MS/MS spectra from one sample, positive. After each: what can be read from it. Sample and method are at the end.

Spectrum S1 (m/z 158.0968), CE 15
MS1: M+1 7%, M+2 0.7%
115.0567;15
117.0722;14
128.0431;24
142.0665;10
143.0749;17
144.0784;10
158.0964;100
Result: The ion is C11H12N+. A better scan would help confirm this. RT = 24.3 min

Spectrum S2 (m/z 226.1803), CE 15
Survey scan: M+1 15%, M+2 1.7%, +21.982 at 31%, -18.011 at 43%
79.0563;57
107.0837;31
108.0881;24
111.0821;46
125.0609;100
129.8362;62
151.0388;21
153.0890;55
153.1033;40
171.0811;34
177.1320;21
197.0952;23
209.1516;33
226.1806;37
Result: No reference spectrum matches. No confident formula. Precursor loses NH3 to 209.1516. Fragments with one fitting formula: 153.1033 C8H13N2O+, 125.0609 C7H9O2+. RT = 24.5 min

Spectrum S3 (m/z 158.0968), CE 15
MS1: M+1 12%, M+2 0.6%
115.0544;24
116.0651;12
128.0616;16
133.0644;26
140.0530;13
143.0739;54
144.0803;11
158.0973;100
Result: Likely formula C11H11N ([M+H]+, ion C11H12N+). (p = 0.77). RT = 23.7 min.
Ranked candidates: N-methylnaphthalen-1-amine, CNc1cccc2ccccc12 as [M+H]+ 16% | N-methylnaphthalen-2-amine, CNc1ccc2ccccc2c1 as [M+H]+ 9% | 1,2-dimethylisoquinolin-2-ium, Cc1c2ccccc2cc[n+]1C as [M]+ 5% | none of these 70%

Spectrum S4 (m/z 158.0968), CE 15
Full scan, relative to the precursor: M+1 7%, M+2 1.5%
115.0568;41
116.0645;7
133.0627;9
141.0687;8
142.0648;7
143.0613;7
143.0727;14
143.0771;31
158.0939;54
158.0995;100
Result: Likely formula C11H11N ([M+H]+, ion C11H12N+). RT = 24.8 min

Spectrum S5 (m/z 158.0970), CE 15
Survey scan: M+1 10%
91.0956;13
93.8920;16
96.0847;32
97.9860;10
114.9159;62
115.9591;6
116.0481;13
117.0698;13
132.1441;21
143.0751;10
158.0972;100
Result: The ion is C11H12N+. A better scan would help confirm this. Some main peaks are unassigned, so the spectrum may be mixed. RT = 24.1 min

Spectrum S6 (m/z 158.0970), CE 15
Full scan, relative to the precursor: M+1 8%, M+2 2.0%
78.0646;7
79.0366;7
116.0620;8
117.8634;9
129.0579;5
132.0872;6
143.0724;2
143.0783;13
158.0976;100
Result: Best ion formula, uncertain: C11H12N+. A better scan would help confirm this. RT = 22.9 min

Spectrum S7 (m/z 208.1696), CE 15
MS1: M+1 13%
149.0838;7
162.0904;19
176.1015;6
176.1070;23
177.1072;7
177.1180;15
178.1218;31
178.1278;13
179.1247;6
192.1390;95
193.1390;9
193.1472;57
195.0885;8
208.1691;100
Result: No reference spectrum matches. Tentative formulas, best first: C13H22NO+ 0.53. Top candidate: [M+H]+ of C13H21NO. RT = 22.8 min

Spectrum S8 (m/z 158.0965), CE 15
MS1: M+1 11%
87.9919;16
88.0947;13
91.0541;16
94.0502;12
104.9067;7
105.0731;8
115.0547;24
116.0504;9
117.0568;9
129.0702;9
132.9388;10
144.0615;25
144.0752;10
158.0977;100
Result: The ion is C11H12N+. A better scan would help confirm this. RT = 23.9 min

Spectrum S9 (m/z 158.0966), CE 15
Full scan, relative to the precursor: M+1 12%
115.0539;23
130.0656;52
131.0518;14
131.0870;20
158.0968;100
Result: Best ion formula, uncertain: C11H12N+. (p = 0.85). RT = 22.7 min.
Ranked candidates: 2-azatricyclo[7.3.0.03,7]dodeca-1,7,9,11-tetraene, C1=CC2=NC3CCCC3=CC2=C1 as [M+H]+ 9% | spiro[cyclobutane-1,3'-indole], C1=Nc2ccccc2C12CCC2 as [M+H]+ 8% | 1-ethylquinolin-1-ium, CC[n+]1cccc2ccccc21 as [M]+ 7% | none of these 76%

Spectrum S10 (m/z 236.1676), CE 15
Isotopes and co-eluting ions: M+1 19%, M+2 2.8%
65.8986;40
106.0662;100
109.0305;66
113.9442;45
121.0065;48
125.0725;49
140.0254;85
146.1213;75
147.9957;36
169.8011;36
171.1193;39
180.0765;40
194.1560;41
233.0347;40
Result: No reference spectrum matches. No confident formula. Precursor loses C2H2O to 194.1560. RT = 23.1 min

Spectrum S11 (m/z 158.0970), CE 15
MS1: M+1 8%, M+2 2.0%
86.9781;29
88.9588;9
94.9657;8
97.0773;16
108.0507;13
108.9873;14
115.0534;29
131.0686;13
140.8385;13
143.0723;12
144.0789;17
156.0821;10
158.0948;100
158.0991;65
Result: Best ion formula, uncertain: C11H12N+. A better scan would help confirm this. RT = 22.9 min

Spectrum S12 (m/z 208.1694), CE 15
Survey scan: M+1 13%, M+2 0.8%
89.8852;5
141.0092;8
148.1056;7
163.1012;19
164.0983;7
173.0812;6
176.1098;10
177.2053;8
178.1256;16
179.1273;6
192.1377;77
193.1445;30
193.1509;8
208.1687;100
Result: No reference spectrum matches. Tentative formulas, best first: C13H22NO+ 0.41. RT = 23.0 min

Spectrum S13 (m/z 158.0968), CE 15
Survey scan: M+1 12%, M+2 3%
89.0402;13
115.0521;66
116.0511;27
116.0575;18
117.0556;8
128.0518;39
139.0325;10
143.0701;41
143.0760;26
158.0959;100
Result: The ion is C11H12N+. RT = 24.4 min

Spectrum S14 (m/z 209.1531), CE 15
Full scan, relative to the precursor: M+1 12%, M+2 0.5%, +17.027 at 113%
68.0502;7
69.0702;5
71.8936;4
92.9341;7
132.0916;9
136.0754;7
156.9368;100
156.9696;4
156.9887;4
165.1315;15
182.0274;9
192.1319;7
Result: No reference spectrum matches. No confident formula. Fragments with one fitting formula: 69.0702 C5H9+. RT = 24.9 min

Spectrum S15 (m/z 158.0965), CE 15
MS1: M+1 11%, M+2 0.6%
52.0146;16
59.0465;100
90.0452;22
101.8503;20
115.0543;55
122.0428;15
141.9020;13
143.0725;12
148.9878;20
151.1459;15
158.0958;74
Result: The ion is C11H12N+. A better scan would help confirm this. RT = 24.6 min

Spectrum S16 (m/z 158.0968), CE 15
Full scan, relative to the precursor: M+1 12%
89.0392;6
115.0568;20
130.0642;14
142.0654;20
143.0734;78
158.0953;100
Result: Likely formula C11H11N ([M+H]+, ion C11H12N+). (p = 0.76). RT = 23.4 min

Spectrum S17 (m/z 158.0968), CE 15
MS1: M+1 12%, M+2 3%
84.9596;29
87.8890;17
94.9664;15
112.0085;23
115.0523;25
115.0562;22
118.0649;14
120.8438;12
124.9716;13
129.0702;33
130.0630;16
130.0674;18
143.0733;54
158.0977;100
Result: The ion is C11H12N+. A better scan would help confirm this. RT = 24.4 min

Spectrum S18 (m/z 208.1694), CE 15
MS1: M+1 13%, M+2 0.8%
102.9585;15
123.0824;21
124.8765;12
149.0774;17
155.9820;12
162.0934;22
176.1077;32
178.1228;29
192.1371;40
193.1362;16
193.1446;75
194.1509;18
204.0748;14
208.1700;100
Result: Best ion formula, uncertain: C13H22NO+. RT = 23.0 min

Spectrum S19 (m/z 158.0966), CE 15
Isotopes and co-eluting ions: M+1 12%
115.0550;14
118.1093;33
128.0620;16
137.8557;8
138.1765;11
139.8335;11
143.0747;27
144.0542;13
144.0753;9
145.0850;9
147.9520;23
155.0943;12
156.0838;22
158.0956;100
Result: Best ion formula, uncertain: C11H12N+. A better scan would help confirm this. Some main peaks are unassigned, so the spectrum may be mixed. RT = 22.7 min

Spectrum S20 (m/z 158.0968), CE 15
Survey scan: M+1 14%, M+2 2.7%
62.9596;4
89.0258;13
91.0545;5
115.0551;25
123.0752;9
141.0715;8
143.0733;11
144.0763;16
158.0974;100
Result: Best ion formula, uncertain: C11H12N+. (p = 0.65). RT = 23.6 min

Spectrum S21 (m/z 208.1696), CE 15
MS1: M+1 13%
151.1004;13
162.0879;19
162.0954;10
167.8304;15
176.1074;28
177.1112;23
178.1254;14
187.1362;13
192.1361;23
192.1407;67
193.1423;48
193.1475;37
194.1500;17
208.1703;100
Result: Best ion formula, uncertain: C13H22NO+. The call may need more than this one scan. Some main peaks are unassigned, so the spectrum may be mixed. RT = 22.8 min

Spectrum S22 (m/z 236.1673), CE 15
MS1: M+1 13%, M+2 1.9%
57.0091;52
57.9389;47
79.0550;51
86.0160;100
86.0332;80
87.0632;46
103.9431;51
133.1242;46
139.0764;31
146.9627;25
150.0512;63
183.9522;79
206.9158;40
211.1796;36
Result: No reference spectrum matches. No confident formula. Fragments with one fitting formula: 79.0550 C6H7+. RT = 23.4 min

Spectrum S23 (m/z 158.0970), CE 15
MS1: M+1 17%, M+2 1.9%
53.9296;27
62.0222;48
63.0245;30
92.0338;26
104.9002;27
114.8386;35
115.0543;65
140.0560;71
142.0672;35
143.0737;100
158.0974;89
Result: Likely formula C11H11N ([M+H]+, ion C11H12N+). RT = 24.9 min

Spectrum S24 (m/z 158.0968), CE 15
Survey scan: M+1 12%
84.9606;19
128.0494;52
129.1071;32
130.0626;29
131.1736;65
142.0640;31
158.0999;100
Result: The ion is C11H12N+. A better scan would help confirm this. RT = 23.4 min

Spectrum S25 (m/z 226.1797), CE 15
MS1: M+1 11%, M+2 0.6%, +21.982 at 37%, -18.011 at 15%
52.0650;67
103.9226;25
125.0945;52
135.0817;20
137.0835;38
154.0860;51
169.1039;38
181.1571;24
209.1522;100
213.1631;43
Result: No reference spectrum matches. No confident formula. Precursor loses NH3 to 209.1522, CH3NO to 181.1571. RT = 24.9 min

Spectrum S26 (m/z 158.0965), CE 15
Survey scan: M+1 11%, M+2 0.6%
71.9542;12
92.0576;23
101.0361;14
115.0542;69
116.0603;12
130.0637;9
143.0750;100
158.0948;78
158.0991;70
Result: The ion is C11H12N+. A better scan would help confirm this. RT = 24.6 min

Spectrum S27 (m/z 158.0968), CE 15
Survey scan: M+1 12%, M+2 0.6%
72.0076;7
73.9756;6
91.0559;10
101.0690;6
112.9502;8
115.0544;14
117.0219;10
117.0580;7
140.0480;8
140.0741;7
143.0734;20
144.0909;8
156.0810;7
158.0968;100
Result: Best ion formula, uncertain: C11H12N+. RT = 23.7 min

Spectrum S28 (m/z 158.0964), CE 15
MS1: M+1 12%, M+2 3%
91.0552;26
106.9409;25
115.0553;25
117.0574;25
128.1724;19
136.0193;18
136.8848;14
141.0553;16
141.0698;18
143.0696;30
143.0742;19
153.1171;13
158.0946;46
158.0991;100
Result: Best ion formula, uncertain: C11H12N+. RT = 23.2 min

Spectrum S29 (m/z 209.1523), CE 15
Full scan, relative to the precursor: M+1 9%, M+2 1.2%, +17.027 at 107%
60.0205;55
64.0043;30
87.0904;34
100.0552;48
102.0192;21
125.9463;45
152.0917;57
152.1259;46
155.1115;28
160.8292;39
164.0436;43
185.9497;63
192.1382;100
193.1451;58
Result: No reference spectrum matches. No confident formula. Fragments with one fitting formula: 87.0904 C4H11N2+. RT = 24.5 min

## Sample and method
MS platform: Waters SYNAPT G2-S
